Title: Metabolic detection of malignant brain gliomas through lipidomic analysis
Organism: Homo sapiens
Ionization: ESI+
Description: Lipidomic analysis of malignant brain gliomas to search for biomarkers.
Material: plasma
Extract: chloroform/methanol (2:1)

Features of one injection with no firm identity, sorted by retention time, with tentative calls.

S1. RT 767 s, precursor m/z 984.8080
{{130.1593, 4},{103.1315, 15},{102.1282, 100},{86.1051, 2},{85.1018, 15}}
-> By mass alone: 102.1282 C6H16N+, 85.1018 C6H13+. No formula scored well. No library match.

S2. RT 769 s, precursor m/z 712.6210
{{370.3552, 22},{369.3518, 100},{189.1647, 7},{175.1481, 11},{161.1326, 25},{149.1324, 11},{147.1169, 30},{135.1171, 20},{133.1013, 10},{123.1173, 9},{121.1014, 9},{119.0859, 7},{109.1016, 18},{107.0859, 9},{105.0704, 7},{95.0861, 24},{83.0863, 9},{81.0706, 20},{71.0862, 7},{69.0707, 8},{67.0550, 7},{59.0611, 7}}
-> Tentatively CCCCCCCCC=CCCCCCCCC(=O)OC(=O)OC1CCC2(C)C(=CCC3C2CCC2(C)C(C(C)CCCC(C)C)CCC32)C1 or a related isomer (C46H78O4, [M+NH4]+).
Peak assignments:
m/z 67.0550 C5H7+
m/z 69.0707 C5H9+
m/z 71.0862 C5H11+
m/z 81.0706 C6H9+
m/z 83.0863 C6H11+
m/z 95.0861 C7H11+
m/z 105.0704 C8H9+
m/z 107.0859 C8H11+
m/z 109.1016 C8H13+
m/z 119.0859 C9H11+
m/z 121.1014 C9H13+
m/z 123.1173 C9H15+
m/z 133.1013 C10H13+
m/z 135.1171 C10H15+
m/z 147.1169 C11H15+
m/z 149.1324 C11H17+
m/z 161.1326 C12H17+
m/z 175.1481 C13H19+
m/z 189.1647 C14H21+
m/z 369.3518 C27H45+

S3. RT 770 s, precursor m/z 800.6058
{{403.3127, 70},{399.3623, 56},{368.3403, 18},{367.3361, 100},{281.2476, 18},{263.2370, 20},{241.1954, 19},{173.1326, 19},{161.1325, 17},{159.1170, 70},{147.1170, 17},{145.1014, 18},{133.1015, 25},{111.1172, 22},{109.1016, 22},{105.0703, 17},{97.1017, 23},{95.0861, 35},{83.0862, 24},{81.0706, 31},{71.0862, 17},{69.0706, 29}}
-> By mass alone: 173.1326 C13H17+, 161.1325 C12H17+, 159.1170 C12H15+, 147.1170 C11H15+, 145.1014 C11H13+, 133.1015 C10H13+, 111.1172 C8H15+, 109.1016 C8H13+, 105.0703 C8H9+, 97.1017 C7H13+, 95.0861 C7H11+, 83.0862 C6H11+, 81.0706 C6H9+, 71.0862 C5H11+, 69.0706 C5H9+. No formula scored well. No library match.
